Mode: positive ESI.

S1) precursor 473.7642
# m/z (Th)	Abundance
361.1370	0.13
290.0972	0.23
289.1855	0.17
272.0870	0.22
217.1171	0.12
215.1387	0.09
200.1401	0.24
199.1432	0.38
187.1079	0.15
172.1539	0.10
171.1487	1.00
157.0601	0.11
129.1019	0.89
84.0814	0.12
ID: Fragments with one fitting formula: 157.0601 C6H9N2O3+, 84.0814 C5H10N+. No formula scored well. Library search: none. RT 3.2 min.

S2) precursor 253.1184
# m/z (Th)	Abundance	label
207.1115	0.08
166.0856	0.11	C9H12NO2+ (C3H5NO2 lost)
162.0907	0.06	C10H12NO+ (C2H5NO3 lost)
131.0498	0.08	C9H7O+
127.0305	0.05
121.0843	0.16
120.0801	1.00	C8H10N+
103.0541	0.11	C8H7+
ID: Tentatively Ser-phe, NC(CO)C(=O)NC(Cc1ccccc1)C(=O)O or a related isomer (C12H16N2O4, [M+H]+). Likely class: Carboxylic acids and derivatives. Estimated probability 0.67. RT 2.8 min.
Ranked candidates for C12H16N2O4 [M+H]+: 0.67 Ser-phe, NC(CO)C(=O)NC(Cc1ccccc1)C(=O)O | 0.33 other

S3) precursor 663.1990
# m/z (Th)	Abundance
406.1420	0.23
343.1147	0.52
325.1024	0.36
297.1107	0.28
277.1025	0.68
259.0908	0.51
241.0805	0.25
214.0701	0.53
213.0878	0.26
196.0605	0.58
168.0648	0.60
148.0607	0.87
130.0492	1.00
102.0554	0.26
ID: Fragments with one fitting formula: 130.0492 C5H8NO3+, 102.0554 C4H8NO2+. No formula scored well. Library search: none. RT 2.1 min.

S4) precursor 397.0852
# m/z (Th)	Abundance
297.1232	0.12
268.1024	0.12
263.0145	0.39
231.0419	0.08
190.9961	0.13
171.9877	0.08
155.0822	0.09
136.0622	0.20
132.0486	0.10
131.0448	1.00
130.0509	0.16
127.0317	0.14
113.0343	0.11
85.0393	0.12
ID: Fragments with one fitting formula: 113.0343 C4H5N2O2+, 85.0393 C3H5N2O+. No formula scored well. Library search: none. RT 2.9 min.

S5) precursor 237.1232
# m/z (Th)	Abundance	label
121.0850	0.10
120.0810	1.00	C8H10N+
103.0553	0.28
93.0681	0.04
ID: Tentative composition C12H17N2O3+. This spectrum alone may not be enough to confirm it. Estimated probability 0.66. RT 2.4 min.

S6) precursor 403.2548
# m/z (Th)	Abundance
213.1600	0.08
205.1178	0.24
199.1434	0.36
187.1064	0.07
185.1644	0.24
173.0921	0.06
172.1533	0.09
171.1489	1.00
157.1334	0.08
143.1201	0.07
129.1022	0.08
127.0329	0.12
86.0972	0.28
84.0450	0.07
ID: Fragments with one fitting formula: 173.0921 C7H13N2O3+, 86.0972 C5H12N+, 84.0450 C4H6NO+. No formula scored well. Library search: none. RT 3.2 min.

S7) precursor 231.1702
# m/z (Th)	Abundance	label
189.1127	0.04
153.0107	0.04
129.1037	0.05
127.0320	0.22
117.0742	0.08
116.0709	1.00	C5H10NO2+
107.0481	0.05
105.0699	0.06	C8H9+
87.1013	0.05
86.0968	0.55	C5H12N+
84.0825	0.10
ID: Likely formula C11H22N2O3 ([M+H]+, ion C11H23N2O3+). Likely class: Carboxylic acids and derivatives. This scan alone may not settle the call. Estimated probability 0.93. RT 3.3 min.
Ranked candidates for C11H22N2O3 [M+H]+: 0.30 CCCCNCC(=O)NC(C(=O)O)C(C)C | 0.11 Leucylvaline, CC(C)CC(N)C(=O)NC(C(=O)O)C(C)C | 0.06 H-Ile-Val-OH, CCC(C)C(N)C(=O)NC(C(=O)O)C(C)C | 0.04 Valylleucine, CC(C)CC(NC(=O)C(N)C(C)C)C(=O)O | 0.49 other

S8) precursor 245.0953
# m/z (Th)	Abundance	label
182.0994	0.12
181.0966	1.00	C9H13N2O2+ (CH4OS lost)
153.1022	0.09	C8H13N2O+ (C2H4O2S lost)
141.0989	0.03
125.0707	0.27	C6H9N2O+
113.1075	0.02
88.0403	0.03
84.0817	0.03
84.0433	0.03
ID: Tentatively Cyclo(L-Pro-OMet), C[S+]([O-])CCC1NC(=O)C2CCCN2C1=O or a related isomer (C10H16N2O3S, [M+H]+). Likely class: Carboxylic acids and derivatives. Estimated probability 0.63. RT 2.2 min.
Ranked candidates for C10H16N2O3S [M+H]+: 0.63 Cyclo(L-Pro-OMet), C[S+]([O-])CCC1NC(=O)C2CCCN2C1=O | 0.37 other

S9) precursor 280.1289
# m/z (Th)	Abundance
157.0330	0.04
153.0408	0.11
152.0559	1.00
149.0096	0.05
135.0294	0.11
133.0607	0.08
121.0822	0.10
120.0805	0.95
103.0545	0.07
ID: Ion formula C13H18N3O4+; adduct and structure open. Much of the strong signal is not assigned to this ion. RT 1.2 min.

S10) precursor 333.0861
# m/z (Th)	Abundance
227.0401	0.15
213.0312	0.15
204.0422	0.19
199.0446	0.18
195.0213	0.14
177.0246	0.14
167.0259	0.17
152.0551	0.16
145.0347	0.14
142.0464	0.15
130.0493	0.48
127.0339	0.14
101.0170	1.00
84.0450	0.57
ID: Neutral losses: C5H7NO3 to 204.0422. Fragments with one fitting formula: 130.0493 C5H8NO3+, 84.0450 C4H6NO+. No formula scored well. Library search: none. RT 0.9 min.

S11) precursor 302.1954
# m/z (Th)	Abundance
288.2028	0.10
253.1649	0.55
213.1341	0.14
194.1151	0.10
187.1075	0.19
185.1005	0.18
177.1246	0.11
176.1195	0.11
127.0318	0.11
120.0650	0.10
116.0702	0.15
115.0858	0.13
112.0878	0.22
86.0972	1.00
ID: Fragments with one fitting formula: 120.0650 C4H10NO3+, 116.0702 C5H10NO2+, 115.0858 C5H11N2O+, 86.0972 C5H12N+. No formula scored well. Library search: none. RT 3.2 min.

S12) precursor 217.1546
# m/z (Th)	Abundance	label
217.1539	0.46	C10H21N2O3+ precursor
162.9939	0.16
161.0292	0.13
158.0802	0.76	C7H12NO3+ (C3H9N lost)
143.0188	0.14
133.0315	0.20
126.0233	0.09
116.0708	1.00	C5H10NO2+
112.0752	0.28	C6H10NO+
98.0607	0.12	C5H8NO+
97.0281	0.10	C5H5O2+
88.0772	0.18
86.9930	0.11
84.0819	0.12
ID: Tentative composition C10H21N2O3+. Estimated probability 0.57. RT 0.6 min.

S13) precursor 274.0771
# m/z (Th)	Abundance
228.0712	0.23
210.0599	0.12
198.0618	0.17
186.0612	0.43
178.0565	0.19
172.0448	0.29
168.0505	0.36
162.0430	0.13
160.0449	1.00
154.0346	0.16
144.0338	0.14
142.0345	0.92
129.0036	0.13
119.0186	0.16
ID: Neutral losses: CH2O2 to 228.0712, CH2O2 + H2O to 210.0599, C5H8O4 to 142.0345. No formula scored well. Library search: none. RT 0.8 min.

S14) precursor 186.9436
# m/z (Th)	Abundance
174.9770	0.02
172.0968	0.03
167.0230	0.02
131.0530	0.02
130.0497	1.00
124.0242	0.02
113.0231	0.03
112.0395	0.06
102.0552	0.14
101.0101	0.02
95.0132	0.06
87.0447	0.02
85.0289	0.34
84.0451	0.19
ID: No formula scored well. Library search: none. RT 0.5 min.

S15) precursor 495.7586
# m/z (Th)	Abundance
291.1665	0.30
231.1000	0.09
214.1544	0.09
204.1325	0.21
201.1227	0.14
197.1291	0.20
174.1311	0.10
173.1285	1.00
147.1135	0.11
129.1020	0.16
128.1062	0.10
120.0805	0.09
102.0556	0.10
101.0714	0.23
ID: Fragments with one fitting formula: 120.0805 C8H10N+, 102.0556 C4H8NO2+, 101.0714 C4H9N2O+. No formula scored well. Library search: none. RT 3.3 min.

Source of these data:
Source: Halymenia
Mass spectrometer: maXis
Preparation in this study: 50% methanol/water extracts of dried seaweed; LC-MS/MS on a Bruker maXis qTOF.
Extract: 50% methanol/water
Material: seaweed thallus
Title: Macroalgae samples from Kona, HI
MassIVE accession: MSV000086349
